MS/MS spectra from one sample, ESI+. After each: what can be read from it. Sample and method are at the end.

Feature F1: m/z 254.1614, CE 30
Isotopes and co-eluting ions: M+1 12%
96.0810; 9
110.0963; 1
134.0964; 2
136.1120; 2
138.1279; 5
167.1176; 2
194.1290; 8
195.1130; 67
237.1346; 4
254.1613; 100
[M+H]+ of C11H19N5O2; a weak lead is Verpacamide A, NC(N)=NCCCC1NC(=O)C2CCCN2C1=O or something close to it. Likely class: Carboxylic acids and derivatives. tR 6.5 min.
Ranked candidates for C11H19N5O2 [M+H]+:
Verpacamide A, NC(N)=NCCCC1NC(=O)C2CCCN2C1=O (0.58)
other (0.42)
Peak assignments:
m/z 254.1613 C11H20N5O2+ (precursor)
m/z 237.1346 C11H17N4O2+ (loss of NH3)
m/z 195.1130 C10H15N2O2+ (loss of CH5N3)
m/z 194.1290 C10H16N3O+ (loss of CH4N2O)
m/z 138.1279 C9H16N+ (loss of C2H4N4O2)
m/z 96.0810 C6H10N+ (loss of C5H10N4O2)

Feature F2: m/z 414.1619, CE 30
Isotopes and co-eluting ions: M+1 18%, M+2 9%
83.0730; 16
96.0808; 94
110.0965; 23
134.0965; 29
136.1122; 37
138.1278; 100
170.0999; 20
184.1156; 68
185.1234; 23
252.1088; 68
C16H32NO7S2+; most likely C16H31NO7S2 as [M+H]+. No structure assigned. Likely class: Organooxygen compounds. tR 6.5 min.
Ranked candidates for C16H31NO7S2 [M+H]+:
CS(=O)CCCCCCCCC(=NO)SC1OC(CO)C(O)C(O)C1O (0.15)
other (0.85)
Peak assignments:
m/z 252.1088 C10H22NO2S2+ (loss of C6H10O5)
m/z 184.1156 C10H18NS+
m/z 170.0999 C9H16NS+
m/z 138.1278 C9H16N+
m/z 136.1122 C9H14N+
m/z 134.0965 C9H12N+
m/z 110.0965 C7H12N+
m/z 96.0808 C6H10N+

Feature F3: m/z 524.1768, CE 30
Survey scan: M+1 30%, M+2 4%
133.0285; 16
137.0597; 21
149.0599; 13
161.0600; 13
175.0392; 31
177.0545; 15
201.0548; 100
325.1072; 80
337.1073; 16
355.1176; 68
Tentatively Feruloylmalate(4-O-8)Coniferyl alcohol-2, COc1cc(C(O)C(CO)Oc2ccc(C=CC(=O)OC(CC(=O)O)C(=O)O)cc2OC)ccc1O (C24H26O12, [M+NH4]+). tR 6.7 min.
Ranked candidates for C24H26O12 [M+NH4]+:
Feruloylmalate(4-O-8)Coniferyl alcohol-2, COc1cc(C(O)C(CO)Oc2ccc(C=CC(=O)OC(CC(=O)O)C(=O)O)cc2OC)ccc1O (0.61)
other (0.39)
Peak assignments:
m/z 355.1176 C20H19O6+ (loss of C4H11NO6)
m/z 325.1072 C19H17O5+ (loss of C5H13NO7)
m/z 201.0548 C12H9O3+
m/z 177.0545 C10H9O3+
m/z 175.0392 C10H7O3+
m/z 161.0600 C10H9O2+
m/z 149.0599 C9H9O2+
m/z 137.0597 C8H9O2+
m/z 133.0285 C8H5O2+

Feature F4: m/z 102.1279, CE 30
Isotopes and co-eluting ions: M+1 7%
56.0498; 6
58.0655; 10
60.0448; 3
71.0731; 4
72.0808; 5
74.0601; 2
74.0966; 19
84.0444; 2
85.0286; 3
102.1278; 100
Tentatively Triethylamine, CCN(CC)CC (C6H15N, [M+H]+). Likely class: Organonitrogen compounds. tR 6.6 min.
Ranked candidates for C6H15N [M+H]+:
Triethylamine, CCN(CC)CC (0.51)
other (0.49)
Peak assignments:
m/z 102.1278 C6H16N+ (precursor)
m/z 74.0966 C4H12N+ (loss of C2H4)
m/z 72.0808 C4H10N+ (loss of C2H6)
m/z 58.0655 C3H8N+ (loss of C3H8)

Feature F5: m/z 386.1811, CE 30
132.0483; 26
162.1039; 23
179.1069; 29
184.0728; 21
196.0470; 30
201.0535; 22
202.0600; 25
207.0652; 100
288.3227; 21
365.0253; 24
Composition C18H28NO8+; not identified further. A better scan would help confirm this. The spectrum may be mixed. tR 6.6 min.
Peak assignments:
m/z 207.0652 C11H11O4+ (loss of C7H17NO4)
m/z 184.0728 C9H12O4+•
m/z 179.1069 C11H15O2+
m/z 162.1039 C11H14O+•

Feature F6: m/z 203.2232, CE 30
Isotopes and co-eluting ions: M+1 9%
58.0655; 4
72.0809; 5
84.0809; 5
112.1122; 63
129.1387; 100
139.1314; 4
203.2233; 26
C10H27N4+; most likely C10H26N4 as [M+H]+. No structure assigned. Likely class: Organonitrogen compounds. tR 6.6 min.
Ranked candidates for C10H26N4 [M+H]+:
Spermine, NCCCNCCCCNCCCN (0.30)
other (0.70)
Peak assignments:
m/z 203.2233 C10H27N4+ (precursor)
m/z 129.1387 C7H17N2+ (loss of C3H10N2)
m/z 84.0809 C5H10N+ (loss of C5H17N3)
m/z 72.0809 C4H10N+ (loss of C6H17N3)

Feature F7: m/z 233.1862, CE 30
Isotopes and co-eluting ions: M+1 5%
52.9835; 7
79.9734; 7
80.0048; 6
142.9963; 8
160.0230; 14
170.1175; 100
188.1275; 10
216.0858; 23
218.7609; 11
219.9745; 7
Best ion formula, uncertain: C11H25N2O3+. A better scan would help confirm this. tR 6.5 min.
Ranked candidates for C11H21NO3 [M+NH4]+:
Ethyl 3-(N-butylacetamido)propionate, CCCCN(CCC(=O)OCC)C(C)=O (0.11)
other (0.89)
Peak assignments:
m/z 188.1275 C9H18NO3+ (loss of C2H7N)
m/z 170.1175 C9H16NO2+ (loss of C2H9NO)

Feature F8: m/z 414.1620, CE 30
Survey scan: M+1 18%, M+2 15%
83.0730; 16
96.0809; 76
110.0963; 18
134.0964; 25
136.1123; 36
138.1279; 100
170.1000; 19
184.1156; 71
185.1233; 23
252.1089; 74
C16H32NO7S2+; most likely C16H31NO7S2 as [M+H]+. No structure assigned. Likely class: Organooxygen compounds. tR 6.7 min.
Ranked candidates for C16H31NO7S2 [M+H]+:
CS(=O)CCCCCCCCC(=NO)SC1OC(CO)C(O)C(O)C1O (0.15)
other (0.85)
Peak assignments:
m/z 252.1089 C10H22NO2S2+ (loss of C6H10O5)
m/z 184.1156 C10H18NS+
m/z 170.1000 C9H16NS+
m/z 138.1279 C9H16N+
m/z 136.1123 C9H14N+
m/z 134.0964 C9H12N+
m/z 110.0963 C7H12N+
m/z 96.0809 C6H10N+

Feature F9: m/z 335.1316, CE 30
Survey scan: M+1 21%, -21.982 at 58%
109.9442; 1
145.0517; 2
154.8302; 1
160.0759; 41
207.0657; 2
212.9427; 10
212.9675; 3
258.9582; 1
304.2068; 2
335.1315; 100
Best ion formula, uncertain: C12H24NaO9+. A better scan would help confirm this. tR 6.6 min.

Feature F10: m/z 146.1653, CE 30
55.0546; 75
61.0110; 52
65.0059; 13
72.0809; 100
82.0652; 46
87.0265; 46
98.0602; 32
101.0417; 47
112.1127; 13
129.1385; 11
[M+H]+ of C7H19N3; probably spermidine, NCCCCNCCCN or a near isomer. The spectrum may be mixed. tR 6.6 min.

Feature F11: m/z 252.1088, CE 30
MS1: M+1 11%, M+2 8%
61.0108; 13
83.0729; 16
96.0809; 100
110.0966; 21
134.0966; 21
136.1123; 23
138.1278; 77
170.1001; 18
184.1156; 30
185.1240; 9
Best ion formula, uncertain: C10H22NO2S2+. This ion alone may not settle the call. tR 6.6 min.
Peak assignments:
m/z 184.1156 C10H18NS+ (loss of H4O2S)
m/z 170.1001 C9H16NS+ (loss of CH6O2S)
m/z 138.1278 C9H16N+ (loss of CH6O2S2)
m/z 136.1123 C9H14N+ (loss of CH8O2S2)
m/z 134.0966 C9H12N+ (loss of CH10O2S2)
m/z 110.0966 C7H12N+ (loss of C3H10O2S2)
m/z 96.0809 C6H10N+ (loss of C4H12O2S2)
m/z 61.0108 C2H5S+ (loss of C8H17NO2S)

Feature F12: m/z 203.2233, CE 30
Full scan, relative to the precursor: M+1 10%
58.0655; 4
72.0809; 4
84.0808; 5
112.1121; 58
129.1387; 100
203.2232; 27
C10H27N4+; most likely C10H26N4 as [M+H]+. No structure assigned. Likely class: Organonitrogen compounds. tR 6.5 min.
Ranked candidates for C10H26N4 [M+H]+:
Spermine, NCCCNCCCCNCCCN (0.30)
other (0.70)
Peak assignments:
m/z 203.2232 C10H27N4+ (precursor)
m/z 129.1387 C7H17N2+ (loss of C3H10N2)
m/z 84.0808 C5H10N+ (loss of C5H17N3)
m/z 72.0809 C4H10N+ (loss of C6H17N3)
m/z 58.0655 C3H8N+ (loss of C7H19N3)

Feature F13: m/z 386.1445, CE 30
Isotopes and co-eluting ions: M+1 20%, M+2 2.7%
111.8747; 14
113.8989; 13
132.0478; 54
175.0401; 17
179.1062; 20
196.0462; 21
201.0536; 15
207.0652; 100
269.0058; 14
Composition C17H24NO9+; not identified further. A better scan would help confirm this. tR 6.6 min.
Peak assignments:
m/z 207.0652 C11H11O4+ (loss of C6H13NO5)
m/z 196.0462 C5H10NO7+ (loss of C12H14O2)
m/z 179.1062 C11H15O2+
m/z 175.0401 C10H7O3+

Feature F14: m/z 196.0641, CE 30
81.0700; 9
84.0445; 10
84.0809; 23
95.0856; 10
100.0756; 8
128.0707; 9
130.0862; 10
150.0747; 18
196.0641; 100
Likely MES, O=S(=O)(O)CCN1CCOCC1 (C6H13NO4S, [M+H]+). A better scan would help confirm this. The spectrum may be mixed. tR 6.6 min.
Ranked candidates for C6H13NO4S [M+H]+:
MES, O=S(=O)(O)CCN1CCOCC1 (0.88)
other (0.12)
Peak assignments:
m/z 196.0641 C6H14NO4S+ (precursor)
m/z 130.0862 C6H12NO2+ (loss of H2O2S)
m/z 128.0707 C6H10NO2+ (loss of H4O2S)
m/z 100.0756 C5H10NO+ methylene-morpholinium
m/z 84.0809 C5H10N+ (loss of CH4O4S)
m/z 84.0445 C4H6NO+ (loss of C2H8O3S)
m/z 81.0700 C6H9+ (loss of H5NO4S)

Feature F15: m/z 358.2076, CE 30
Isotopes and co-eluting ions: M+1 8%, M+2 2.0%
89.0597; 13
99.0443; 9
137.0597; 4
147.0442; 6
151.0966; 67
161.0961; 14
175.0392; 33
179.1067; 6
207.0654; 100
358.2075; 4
Fragments with one fitting formula: 151.0966 C6H15O4+, 99.0443 C5H7O2+, 89.0597 C4H9O2+. No confident formula. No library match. tR 6.6 min.

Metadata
Sample origin: Arabidopsis thaliana
Mass spectrometer: Thermo Q Exactive HF hybrid Orbitrap
This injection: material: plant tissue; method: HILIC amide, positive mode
Project: Arabidopsis Nit1 knockout metabolomics
